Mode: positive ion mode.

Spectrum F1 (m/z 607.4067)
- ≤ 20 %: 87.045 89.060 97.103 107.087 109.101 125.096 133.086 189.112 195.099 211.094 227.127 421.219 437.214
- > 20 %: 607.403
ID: Low-mass fragments fit 109.101 C8H13+, 89.060 C4H9O2+, 87.045 C4H7O2+. Formula: undetermined. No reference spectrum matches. tR 304 s.

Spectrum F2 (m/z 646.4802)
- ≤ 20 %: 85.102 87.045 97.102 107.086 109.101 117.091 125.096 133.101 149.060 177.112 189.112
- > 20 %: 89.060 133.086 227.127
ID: Low-mass fragments fit 117.091 C6H13O2+, 97.102 C7H13+, 89.060 C4H9O2+, 87.045 C4H7O2+, 85.102 C6H13+. Formula: undetermined. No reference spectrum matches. tR 303 s.

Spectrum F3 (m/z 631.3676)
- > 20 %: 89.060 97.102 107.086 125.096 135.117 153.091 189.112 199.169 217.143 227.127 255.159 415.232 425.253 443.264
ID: Ion C32H55O12+, likely [M+H]+ of C32H54O12; structure open. This scan alone may not settle the call. Confidence 0.75. tR 304 s.

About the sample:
Source given for the study: environmental samples
Instrument: Q Exactive
Extract: 50% ethanol swab
Setting: roommates apartment
Material: surface swab
Project: MS Human Habitat Group 4
